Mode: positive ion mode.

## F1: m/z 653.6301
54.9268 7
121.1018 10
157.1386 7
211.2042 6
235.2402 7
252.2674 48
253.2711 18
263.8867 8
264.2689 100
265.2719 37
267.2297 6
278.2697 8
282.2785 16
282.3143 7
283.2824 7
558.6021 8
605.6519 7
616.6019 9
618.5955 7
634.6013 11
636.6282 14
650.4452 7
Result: A weak lead: Cer 41:1;O3, C41H81NO4, [M+H]+. The selected precursor is its M+1 isotope peak. Elutes at 12.7 min.

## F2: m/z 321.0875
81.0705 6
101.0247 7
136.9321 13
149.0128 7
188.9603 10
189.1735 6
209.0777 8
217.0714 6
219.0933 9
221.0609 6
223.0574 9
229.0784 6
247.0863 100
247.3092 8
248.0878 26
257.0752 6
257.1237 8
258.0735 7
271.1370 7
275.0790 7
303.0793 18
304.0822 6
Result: Likely formula C18H12N2O4 ([M+H]+, ion C18H13N2O4+). Elutes at 4.9 min.
Fragment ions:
  m/z 101.0247 C4H5O3+
  m/z 219.0933 C15H11N2+
  m/z 221.0609 C15H9O2+
  m/z 247.0863 C16H11N2O+ (loss of C2H2O3)

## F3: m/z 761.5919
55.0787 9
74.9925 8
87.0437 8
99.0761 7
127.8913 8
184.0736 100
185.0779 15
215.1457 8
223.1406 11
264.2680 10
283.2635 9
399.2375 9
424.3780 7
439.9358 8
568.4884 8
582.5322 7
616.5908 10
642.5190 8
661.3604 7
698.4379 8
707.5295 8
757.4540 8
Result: A weak lead: PC 34:1, C42H82NO8P, [M+H]+. The selected precursor is its M+1 isotope peak. Elutes at 11.2 min.

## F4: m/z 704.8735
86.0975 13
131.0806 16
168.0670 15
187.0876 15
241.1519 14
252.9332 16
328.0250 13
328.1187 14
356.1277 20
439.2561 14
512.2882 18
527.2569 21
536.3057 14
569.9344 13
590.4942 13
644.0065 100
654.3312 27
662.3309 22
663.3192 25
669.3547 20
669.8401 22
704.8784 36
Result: Mass differences fit H2O + NH3 to 669.8401. Low-mass fragments fit 131.0806 C5H11N2O2+, 86.0975 C5H12N+. Elutes at 4.3 min.

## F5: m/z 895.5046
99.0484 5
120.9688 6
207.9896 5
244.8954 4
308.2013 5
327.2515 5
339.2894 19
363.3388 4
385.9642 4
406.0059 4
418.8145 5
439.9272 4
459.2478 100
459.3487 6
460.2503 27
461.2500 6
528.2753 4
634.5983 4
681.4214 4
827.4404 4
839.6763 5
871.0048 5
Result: A weak lead: LPA 18:1, C21H41O7P, [2M+Na]+. This ion alone may not settle the call. Elutes at 7.2 min.
Fragment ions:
  m/z 120.9688 C2H2O4P+

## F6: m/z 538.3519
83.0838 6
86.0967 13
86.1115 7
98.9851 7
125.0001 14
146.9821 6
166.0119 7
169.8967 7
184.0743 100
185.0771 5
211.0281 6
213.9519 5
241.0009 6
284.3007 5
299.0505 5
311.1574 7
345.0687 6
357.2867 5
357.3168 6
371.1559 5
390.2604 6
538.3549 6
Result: Likely formula C26H52NO8P ([M+H]+, ion C26H53NO8P+). Class: Glycerophospholipids. Elutes at 7.1 min.
Fragment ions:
  m/z 86.0967 C5H12N+
  m/z 98.9851 H4O4P+
  m/z 125.0001 C2H6O4P+
  m/z 357.3168 C25H41O+
  m/z 538.3549 C26H53NO8P+ (precursor)

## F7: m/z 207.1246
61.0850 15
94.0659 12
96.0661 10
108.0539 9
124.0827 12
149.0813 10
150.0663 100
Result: Low-mass fragments fit 94.0659 C6H8N+. Formula candidates: C10H15N4O+ (55% of fragment height). Elutes at 10.8 min.

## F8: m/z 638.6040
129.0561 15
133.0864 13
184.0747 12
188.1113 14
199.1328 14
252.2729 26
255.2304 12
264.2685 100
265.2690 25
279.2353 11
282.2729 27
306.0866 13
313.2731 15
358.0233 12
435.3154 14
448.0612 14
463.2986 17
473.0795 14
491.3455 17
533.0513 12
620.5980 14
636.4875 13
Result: A weak lead: Cer 40:1;O3, C40H79NO4, [M+H]+. Some main peaks are unassigned, so the spectrum may be mixed. Elutes at 9.0 min.

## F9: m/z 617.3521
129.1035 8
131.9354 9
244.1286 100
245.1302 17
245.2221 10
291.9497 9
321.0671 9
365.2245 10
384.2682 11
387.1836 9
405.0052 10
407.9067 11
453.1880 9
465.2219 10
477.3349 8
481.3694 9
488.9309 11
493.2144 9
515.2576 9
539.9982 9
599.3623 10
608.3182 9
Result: Low-mass fragments fit 129.1035 C6H13N2O+. Elutes at 5.8 min.

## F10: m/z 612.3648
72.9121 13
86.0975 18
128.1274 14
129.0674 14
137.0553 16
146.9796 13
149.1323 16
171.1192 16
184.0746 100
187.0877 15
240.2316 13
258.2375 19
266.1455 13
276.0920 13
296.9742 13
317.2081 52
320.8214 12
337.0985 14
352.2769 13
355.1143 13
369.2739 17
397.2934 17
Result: A weak lead: PC 24:5, C32H54NO8P, [M+H]+. Elutes at 7.1 min.

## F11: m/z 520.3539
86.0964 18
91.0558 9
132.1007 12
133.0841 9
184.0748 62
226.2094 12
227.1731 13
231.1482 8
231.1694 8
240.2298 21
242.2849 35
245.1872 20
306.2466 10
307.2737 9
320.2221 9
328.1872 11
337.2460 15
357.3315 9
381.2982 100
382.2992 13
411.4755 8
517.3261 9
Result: Low-mass fragments fit 86.0964 C5H12N+. Elutes at 7.3 min.

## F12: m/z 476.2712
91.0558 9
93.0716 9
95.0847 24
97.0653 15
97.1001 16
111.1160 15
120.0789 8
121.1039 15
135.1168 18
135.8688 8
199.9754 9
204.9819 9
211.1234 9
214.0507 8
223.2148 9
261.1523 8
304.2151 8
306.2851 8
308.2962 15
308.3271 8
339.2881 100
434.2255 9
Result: A weak lead: LPE 16:0, C21H44NO7P, [M+Na]+. A better scan would help confirm this. Elutes at 6.7 min.
Fragment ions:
  m/z 95.0847 C7H11+
  m/z 97.0653 C6H9O+
  m/z 97.1001 C7H13+
  m/z 111.1160 C8H15+
  m/z 120.0789 C6H11NNa+
  m/z 135.1168 C10H15+
  m/z 308.2962 C20H38NO+
  m/z 339.2881 C19H40NaO3+
  m/z 434.2255 C18H38NNaO7P+ (loss of C3H6)

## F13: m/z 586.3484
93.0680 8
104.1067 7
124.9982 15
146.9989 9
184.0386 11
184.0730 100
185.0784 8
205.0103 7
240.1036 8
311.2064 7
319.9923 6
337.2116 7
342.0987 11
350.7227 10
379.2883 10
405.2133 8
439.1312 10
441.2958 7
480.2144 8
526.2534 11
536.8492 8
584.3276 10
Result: Probably PC 22:4, C30H52NO8P, as [M+H]+. Elutes at 6.8 min.
Fragment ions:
  m/z 104.1067 C5H14NO+
  m/z 184.0386 C11H6NO2+
  m/z 184.0730 C5H15NO4P+
  m/z 205.0103 C3H10O8P+
  m/z 240.1036 C15H14NO2+
  m/z 337.2116 C16H34O5P+
  m/z 441.2958 C21H46O7P+

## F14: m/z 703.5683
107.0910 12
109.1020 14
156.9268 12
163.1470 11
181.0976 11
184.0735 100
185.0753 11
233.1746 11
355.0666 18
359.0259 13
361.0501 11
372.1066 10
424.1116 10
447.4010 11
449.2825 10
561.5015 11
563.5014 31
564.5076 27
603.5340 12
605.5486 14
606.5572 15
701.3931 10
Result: Low-mass fragments fit 109.1020 C8H13+. Elutes at 10.1 min.

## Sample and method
Study organism: Homo sapiens
Mass spectrometer: maXis
Preparation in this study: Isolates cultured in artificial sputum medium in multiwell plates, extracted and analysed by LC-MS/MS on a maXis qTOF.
Medium: artificial sputum medium
Material: culture
Study: CF Strains ASM Media
Accession: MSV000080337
